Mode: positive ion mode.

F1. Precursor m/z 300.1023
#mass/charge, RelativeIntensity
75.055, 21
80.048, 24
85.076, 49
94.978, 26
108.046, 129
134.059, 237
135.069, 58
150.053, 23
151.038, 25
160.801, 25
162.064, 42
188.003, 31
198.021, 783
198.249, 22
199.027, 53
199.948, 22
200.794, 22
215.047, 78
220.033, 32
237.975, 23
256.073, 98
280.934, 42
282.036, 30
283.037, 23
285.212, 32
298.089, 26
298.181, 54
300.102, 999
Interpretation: Ion C12H18N3O4S+, likely [M+H]+ of C12H17N3O4S; structure open. Estimated probability 0.82. Eluted at 1.5 min.
Assigned peaks: m/z 85.076 C4H9N2+; m/z 108.046 C6H6NO+; m/z 134.059 C8H8NO+; m/z 198.021 C8H8NO3S+; m/z 215.047 C8H11N2O3S+ loss of C4H7NO; m/z 300.102 C12H18N3O4S+ precursor

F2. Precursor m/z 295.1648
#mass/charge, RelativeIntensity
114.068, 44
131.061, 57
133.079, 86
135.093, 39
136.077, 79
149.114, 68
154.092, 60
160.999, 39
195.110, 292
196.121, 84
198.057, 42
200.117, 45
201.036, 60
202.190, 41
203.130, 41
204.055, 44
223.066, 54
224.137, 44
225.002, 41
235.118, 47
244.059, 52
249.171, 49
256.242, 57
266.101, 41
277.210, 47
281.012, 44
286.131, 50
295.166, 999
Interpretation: Composition C15H23N2O4+; not identified further. A better scan would help confirm this. Eluted at 1.8 min.

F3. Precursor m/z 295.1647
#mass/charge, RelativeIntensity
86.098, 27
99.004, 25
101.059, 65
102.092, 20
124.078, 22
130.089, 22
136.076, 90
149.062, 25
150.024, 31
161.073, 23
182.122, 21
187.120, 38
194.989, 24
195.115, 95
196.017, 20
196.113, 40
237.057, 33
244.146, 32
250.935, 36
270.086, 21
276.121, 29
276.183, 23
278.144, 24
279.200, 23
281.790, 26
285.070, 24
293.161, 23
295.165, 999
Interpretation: Composition C15H23N2O4+; not identified further. A better scan would help confirm this. Eluted at 1.8 min.

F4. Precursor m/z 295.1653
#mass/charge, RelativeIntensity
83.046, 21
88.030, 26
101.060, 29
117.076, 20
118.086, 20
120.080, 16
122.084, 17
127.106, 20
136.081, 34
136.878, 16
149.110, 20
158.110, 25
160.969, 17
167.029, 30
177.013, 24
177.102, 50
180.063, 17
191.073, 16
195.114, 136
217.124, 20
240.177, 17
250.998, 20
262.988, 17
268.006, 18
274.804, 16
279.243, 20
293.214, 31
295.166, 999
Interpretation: Composition C15H23N2O4+; not identified further. A better scan would help confirm this. Eluted at 1.9 min.

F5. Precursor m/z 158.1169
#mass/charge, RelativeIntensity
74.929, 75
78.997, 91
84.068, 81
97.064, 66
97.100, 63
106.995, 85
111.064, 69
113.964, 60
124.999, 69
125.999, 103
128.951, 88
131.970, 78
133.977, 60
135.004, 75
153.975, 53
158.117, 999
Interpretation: Tentative composition C8H16NO2+. A better scan would help confirm this. Eluted at 1.9 min.

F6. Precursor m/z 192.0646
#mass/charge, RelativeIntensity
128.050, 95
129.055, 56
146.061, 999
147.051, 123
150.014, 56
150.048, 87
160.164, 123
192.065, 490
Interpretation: Tentative composition C10H10NO3+. Estimated probability 0.66. Eluted at 2.1 min.
Assigned peaks: m/z 128.050 C9H6N+ loss of CH2O2 + H2O; m/z 146.061 C9H8NO+ loss of CH2O2; m/z 192.065 C10H10NO3+ precursor
Candidates for C10H9NO3 [M+H]+, with the chance of each: (2-oxo-2,3-dihydro-1H-indol-3-yl)acetic acid, O=C(O)CC1C(O)=Nc2ccccc21 (0.31); not listed (0.69)

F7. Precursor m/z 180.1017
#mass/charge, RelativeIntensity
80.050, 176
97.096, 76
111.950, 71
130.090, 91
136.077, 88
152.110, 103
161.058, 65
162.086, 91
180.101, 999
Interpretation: Ion C10H14NO2+, likely [M+H]+ of C10H13NO2; structure open. Eluted at 2.1 min.

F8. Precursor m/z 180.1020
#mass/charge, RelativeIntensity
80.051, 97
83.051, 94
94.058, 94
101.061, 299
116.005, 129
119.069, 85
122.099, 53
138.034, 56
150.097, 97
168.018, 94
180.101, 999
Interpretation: Tentative composition C10H14NO2+. A better scan would help confirm this. Eluted at 2.1 min.

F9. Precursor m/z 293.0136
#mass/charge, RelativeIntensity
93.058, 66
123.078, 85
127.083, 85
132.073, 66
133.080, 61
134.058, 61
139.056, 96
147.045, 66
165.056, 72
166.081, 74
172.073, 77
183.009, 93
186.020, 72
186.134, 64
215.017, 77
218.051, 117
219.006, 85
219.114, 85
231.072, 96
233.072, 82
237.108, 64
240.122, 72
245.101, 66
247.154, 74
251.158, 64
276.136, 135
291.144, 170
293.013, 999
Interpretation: Tentative composition C9H10N4NaO2S2+. A better scan would help confirm this. Eluted at 2.2 min.

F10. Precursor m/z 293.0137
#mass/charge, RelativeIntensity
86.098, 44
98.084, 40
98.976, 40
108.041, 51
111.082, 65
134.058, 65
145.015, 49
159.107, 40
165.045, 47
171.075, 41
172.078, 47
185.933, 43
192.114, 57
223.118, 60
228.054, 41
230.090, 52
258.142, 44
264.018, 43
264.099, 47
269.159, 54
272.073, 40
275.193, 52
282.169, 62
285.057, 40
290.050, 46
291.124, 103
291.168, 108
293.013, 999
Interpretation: Tentative composition C9H10N4NaO2S2+. A better scan would help confirm this. Eluted at 2.2 min.

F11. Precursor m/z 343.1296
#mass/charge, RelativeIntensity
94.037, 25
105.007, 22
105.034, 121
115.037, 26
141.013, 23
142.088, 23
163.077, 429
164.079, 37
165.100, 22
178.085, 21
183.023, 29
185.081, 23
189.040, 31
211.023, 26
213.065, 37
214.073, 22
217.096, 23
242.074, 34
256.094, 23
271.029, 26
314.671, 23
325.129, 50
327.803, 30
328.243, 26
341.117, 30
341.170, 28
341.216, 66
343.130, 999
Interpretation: Ion C18H19N2O5+, likely [M+H]+ of C18H18N2O5; structure open. A better scan would help confirm this. Estimated probability 0.73. Eluted at 2.2 min.
Assigned peaks: m/z 105.034 C7H5O+; m/z 163.077 C10H11O2+; m/z 178.085 C10H12NO2+; m/z 185.081 C9H13O4+; m/z 213.065 C12H9N2O2+; m/z 214.073 C9H12NO5+; m/z 217.096 C12H13N2O2+; m/z 343.130 C18H19N2O5+ precursor

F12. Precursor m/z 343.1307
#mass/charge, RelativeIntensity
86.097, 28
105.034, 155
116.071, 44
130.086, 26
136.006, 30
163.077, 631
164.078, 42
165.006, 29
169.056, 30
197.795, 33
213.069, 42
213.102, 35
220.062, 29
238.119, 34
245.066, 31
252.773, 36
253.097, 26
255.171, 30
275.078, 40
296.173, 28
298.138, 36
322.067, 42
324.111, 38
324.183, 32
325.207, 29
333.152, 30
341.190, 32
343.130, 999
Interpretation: Tentative composition C18H19N2O5+. A better scan would help confirm this. Estimated probability 0.74. Eluted at 2.2 min.
Assigned peaks: m/z 86.097 C5H12N+; m/z 105.034 C7H5O+; m/z 116.071 C5H10NO2+; m/z 130.086 C6H12NO2+; m/z 163.077 C10H11O2+; m/z 213.069 C17H9+; m/z 213.102 C13H13N2O+; m/z 220.062 C11H10NO4+; m/z 253.097 C15H13N2O2+ loss of C3H6O3; m/z 343.130 C18H19N2O5+ precursor

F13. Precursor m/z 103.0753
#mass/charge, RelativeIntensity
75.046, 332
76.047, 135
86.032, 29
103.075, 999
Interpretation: Tentative composition C5H11O2+. A better scan would help confirm this. Eluted at 2.3 min.

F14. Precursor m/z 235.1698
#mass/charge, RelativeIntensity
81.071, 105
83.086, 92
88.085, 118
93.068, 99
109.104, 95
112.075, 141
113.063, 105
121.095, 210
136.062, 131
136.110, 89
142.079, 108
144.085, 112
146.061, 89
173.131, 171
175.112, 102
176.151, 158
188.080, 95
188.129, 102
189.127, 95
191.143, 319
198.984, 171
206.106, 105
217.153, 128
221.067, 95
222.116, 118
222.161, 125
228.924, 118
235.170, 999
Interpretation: Composition C15H23O2+; not identified further. Eluted at 2.4 min.

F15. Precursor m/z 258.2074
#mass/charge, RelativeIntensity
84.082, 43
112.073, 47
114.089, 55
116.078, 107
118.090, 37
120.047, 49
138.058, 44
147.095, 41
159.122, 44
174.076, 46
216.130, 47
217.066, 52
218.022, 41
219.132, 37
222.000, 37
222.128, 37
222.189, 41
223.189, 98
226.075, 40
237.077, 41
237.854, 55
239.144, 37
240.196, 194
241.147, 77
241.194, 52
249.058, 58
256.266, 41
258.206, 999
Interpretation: Tentative composition C14H28NO3+. Eluted at 2.4 min.

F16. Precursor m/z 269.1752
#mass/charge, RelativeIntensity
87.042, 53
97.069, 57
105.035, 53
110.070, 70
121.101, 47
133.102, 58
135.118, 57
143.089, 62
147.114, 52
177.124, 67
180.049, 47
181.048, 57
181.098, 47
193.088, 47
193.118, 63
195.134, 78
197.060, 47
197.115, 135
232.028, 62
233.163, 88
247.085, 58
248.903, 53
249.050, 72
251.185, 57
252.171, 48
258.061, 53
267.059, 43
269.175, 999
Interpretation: Tentative composition C15H25O4+. Eluted at 2.5 min.

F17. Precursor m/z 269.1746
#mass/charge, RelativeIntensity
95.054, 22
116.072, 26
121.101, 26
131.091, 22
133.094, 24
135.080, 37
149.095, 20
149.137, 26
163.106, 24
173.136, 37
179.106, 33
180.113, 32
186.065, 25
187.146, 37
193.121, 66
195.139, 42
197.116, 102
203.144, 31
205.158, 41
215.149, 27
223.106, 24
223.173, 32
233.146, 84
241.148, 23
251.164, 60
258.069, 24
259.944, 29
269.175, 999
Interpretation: Composition C15H25O4+; not identified further. Eluted at 2.5 min.

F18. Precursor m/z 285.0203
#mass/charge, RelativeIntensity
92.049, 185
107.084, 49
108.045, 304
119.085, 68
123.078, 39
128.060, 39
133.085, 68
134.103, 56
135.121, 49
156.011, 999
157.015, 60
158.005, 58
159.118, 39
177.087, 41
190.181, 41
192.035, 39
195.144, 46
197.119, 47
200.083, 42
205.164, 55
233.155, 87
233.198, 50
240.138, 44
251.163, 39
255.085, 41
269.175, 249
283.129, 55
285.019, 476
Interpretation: [M+H]+ of C10H9ClN4O2S; best candidate, uncertain: Sulfachloropyridazine, Nc1ccc(S(=O)(=O)Nc2ccc(Cl)nn2)cc1. Likely class: Benzene and substituted derivatives. Estimated probability 0.57. Eluted at 2.5 min.
Assigned peaks: m/z 92.049 C6H6N+; m/z 108.045 C6H6NO+; m/z 156.011 C6H6NO2S+; m/z 285.019 C10H10ClN4O2S+ precursor
Candidates for C10H9ClN4O2S [M+H]+, with the chance of each: Sulfachloropyridazine, Nc1ccc(S(=O)(=O)Nc2ccc(Cl)nn2)cc1 (0.57); Sulfaclozine, Nc1ccc(S(=O)(=O)Nc2cncc(Cl)n2)cc1 (0.36); sulfachlorpyrazine, Nc1ccc(S(=O)(=O)Nc2cnc(Cl)cn2)cc1 (0.03); not listed (0.04)

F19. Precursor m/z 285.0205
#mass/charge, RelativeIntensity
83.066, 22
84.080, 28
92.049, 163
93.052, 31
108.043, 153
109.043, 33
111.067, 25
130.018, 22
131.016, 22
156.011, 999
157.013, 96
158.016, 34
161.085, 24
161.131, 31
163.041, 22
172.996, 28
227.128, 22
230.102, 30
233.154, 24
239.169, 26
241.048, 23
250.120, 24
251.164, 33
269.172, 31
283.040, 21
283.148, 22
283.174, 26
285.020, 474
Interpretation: [M+H]+ of C10H9ClN4O2S, probably Sulfachloropyridazine, Nc1ccc(S(=O)(=O)Nc2ccc(Cl)nn2)cc1. Likely class: Benzene and substituted derivatives. Estimated probability 0.86. Eluted at 2.5 min.
Assigned peaks: m/z 92.049 C6H6N+; m/z 156.011 C6H6NO2S+; m/z 285.020 C10H10ClN4O2S+ precursor
Candidates for C10H9ClN4O2S [M+H]+, with the chance of each: Sulfachloropyridazine, Nc1ccc(S(=O)(=O)Nc2ccc(Cl)nn2)cc1 (0.86); Sulfaclozine, Nc1ccc(S(=O)(=O)Nc2cncc(Cl)n2)cc1 (0.04); not listed (0.10)

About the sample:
Organism or sample type: Homo sapiens
MS platform: impact
Run details: time: day 18; material: feces; extract: ethanol-water (9:1); clinical group: healthy; method: C18 reverse phase, ESI positive, Maxis Impact HD
Data set: Malawi Legume Study
